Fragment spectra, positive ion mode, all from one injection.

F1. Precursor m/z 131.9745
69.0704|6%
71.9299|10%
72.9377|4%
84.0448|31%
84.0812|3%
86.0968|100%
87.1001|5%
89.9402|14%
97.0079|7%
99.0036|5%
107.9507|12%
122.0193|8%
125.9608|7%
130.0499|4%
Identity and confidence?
No formula scored well. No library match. tR 6.8 min.

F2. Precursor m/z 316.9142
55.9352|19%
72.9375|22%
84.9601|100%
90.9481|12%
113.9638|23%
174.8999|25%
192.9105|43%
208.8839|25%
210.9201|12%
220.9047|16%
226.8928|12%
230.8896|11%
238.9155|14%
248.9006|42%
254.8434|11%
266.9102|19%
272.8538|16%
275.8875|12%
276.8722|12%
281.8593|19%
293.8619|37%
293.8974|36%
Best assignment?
Likely inorganic or metal-containing ion. tR 6.4 min.

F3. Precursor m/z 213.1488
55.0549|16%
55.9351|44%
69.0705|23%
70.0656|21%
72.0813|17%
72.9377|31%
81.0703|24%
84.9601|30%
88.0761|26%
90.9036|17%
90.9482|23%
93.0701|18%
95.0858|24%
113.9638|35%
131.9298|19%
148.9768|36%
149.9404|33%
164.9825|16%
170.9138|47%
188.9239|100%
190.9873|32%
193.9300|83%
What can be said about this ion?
Low-mass fragments fit 95.0858 C7H11+, 93.0701 C7H9+, 81.0703 C6H9+, 69.0705 C5H9+, 55.0549 C4H7+. No formula scored well. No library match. tR 6.7 min.

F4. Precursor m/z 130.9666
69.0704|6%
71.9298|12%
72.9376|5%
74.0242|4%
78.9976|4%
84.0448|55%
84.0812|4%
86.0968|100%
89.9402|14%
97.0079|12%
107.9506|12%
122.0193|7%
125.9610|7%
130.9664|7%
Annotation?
No formula scored well. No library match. tR 6.6 min.

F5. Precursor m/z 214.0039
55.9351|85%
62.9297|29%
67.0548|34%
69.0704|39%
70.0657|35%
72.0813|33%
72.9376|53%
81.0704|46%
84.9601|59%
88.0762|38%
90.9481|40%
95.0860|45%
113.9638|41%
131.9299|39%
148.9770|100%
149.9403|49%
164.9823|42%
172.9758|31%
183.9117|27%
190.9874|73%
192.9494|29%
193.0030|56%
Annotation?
No formula scored well. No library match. tR 6.7 min.

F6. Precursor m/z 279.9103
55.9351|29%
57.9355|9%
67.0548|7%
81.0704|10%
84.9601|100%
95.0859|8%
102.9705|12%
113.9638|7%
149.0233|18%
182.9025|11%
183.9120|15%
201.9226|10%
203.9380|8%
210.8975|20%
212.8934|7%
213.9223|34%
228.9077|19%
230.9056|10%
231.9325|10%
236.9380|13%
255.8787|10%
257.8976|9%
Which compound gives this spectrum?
Likely inorganic or metal-containing ion. tR 6.2 min.

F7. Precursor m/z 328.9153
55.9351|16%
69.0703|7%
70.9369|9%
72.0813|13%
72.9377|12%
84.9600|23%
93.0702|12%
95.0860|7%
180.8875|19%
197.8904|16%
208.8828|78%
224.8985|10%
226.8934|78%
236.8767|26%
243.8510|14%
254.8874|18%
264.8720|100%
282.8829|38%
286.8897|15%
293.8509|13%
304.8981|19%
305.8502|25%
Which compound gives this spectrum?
Likely inorganic or metal-containing ion. tR 6.8 min.

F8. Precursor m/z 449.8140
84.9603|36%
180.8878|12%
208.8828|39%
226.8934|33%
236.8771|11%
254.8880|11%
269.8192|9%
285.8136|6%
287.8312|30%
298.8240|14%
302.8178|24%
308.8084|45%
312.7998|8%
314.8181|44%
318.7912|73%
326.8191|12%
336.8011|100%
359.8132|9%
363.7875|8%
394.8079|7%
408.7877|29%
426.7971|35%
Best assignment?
Likely inorganic or metal-containing ion. tR 6.4 min.

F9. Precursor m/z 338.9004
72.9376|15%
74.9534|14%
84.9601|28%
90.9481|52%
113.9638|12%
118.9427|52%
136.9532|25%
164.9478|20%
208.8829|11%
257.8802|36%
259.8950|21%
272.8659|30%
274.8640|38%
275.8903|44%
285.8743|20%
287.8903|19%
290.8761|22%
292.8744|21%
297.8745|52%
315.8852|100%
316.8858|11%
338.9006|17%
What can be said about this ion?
Likely inorganic or metal-containing ion. tR 6.3 min.

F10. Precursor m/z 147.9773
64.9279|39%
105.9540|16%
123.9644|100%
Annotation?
Likely inorganic or metal-containing ion. tR 6.3 min.

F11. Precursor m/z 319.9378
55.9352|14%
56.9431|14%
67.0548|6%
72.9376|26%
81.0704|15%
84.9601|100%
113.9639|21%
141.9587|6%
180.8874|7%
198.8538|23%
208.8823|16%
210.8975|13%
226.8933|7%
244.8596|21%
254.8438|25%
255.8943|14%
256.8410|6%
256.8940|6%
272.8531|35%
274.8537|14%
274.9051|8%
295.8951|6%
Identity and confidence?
Likely inorganic or metal-containing ion. tR 6.4 min.

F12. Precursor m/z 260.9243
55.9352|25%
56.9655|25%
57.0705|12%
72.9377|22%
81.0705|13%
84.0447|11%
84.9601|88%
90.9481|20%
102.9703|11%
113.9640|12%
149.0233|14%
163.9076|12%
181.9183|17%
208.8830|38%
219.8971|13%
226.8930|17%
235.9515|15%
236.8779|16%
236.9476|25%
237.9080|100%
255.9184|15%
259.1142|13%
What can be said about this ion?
Likely inorganic or metal-containing ion. tR 6.8 min.

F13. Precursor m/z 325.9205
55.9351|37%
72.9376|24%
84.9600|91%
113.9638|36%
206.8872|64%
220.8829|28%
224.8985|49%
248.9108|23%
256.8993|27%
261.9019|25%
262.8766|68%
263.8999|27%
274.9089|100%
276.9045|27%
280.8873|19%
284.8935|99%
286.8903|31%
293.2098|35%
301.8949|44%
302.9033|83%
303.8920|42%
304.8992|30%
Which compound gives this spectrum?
Likely inorganic or metal-containing ion. tR 6.4 min.

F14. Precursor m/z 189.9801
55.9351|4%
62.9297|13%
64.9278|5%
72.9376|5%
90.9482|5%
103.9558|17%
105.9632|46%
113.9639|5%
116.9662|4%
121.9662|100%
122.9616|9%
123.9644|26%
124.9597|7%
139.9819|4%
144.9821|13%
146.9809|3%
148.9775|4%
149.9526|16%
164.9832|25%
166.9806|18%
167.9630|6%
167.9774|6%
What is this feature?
Likely inorganic or metal-containing ion. tR 6.8 min.

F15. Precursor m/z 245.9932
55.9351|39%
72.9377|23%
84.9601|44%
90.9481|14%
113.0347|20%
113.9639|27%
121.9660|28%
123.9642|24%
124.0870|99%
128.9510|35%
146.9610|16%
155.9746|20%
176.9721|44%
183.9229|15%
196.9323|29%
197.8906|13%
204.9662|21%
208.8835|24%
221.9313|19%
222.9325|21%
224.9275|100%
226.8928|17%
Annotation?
Likely inorganic or metal-containing ion. tR 6.2 min.

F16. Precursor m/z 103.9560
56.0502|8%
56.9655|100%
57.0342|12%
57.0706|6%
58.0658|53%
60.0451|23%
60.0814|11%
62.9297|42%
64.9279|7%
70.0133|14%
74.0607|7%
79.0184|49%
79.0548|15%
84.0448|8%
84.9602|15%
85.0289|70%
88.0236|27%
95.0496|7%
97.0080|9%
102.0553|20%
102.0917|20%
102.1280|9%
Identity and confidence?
No formula scored well. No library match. tR 6.9 min.

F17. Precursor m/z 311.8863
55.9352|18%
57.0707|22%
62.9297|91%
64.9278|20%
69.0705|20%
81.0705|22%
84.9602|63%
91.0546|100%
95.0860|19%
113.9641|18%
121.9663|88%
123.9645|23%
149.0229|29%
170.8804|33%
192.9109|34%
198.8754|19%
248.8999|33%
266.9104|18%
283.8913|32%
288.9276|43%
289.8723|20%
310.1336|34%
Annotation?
Likely inorganic or metal-containing ion. tR 6.8 min.

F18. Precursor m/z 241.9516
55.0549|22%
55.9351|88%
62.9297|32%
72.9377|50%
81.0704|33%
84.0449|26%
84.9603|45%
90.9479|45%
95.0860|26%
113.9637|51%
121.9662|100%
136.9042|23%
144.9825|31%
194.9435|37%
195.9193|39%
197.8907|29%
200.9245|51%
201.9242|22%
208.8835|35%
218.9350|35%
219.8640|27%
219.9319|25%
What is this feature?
Likely inorganic or metal-containing ion. tR 6.5 min.

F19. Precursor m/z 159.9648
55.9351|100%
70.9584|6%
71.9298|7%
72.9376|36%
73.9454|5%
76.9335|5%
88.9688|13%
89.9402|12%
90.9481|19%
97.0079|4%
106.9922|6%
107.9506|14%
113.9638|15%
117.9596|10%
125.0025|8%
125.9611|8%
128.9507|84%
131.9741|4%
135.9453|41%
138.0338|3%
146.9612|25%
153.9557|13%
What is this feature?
Likely inorganic or metal-containing ion. tR 6.3 min.

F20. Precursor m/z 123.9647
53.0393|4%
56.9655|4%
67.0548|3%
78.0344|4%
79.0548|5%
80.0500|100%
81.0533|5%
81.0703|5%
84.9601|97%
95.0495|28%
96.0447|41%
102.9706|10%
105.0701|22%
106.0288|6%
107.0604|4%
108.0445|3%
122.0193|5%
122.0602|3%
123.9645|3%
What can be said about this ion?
No formula scored well. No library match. tR 6.7 min.

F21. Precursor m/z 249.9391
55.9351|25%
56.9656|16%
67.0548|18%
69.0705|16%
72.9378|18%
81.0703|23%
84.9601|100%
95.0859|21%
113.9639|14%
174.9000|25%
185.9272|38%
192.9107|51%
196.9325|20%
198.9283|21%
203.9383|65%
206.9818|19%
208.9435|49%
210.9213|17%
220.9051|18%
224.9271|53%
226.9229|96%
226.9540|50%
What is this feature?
Likely inorganic or metal-containing ion. tR 6.9 min.

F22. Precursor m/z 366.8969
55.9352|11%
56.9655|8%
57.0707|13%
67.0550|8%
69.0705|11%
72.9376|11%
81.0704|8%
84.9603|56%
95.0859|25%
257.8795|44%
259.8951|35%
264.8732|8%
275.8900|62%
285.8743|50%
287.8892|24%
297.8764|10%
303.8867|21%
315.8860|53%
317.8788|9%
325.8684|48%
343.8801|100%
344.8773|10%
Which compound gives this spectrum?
Likely inorganic or metal-containing ion. tR 6.5 min.

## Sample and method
MS platform: Q Exactive Plus
Preparation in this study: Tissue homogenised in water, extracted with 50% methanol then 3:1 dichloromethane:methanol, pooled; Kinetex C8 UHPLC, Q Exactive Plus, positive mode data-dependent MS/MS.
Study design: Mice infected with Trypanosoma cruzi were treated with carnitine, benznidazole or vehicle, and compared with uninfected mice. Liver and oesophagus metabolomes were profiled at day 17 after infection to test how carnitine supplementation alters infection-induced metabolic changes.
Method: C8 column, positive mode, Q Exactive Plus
Run type: pooled QC
Project: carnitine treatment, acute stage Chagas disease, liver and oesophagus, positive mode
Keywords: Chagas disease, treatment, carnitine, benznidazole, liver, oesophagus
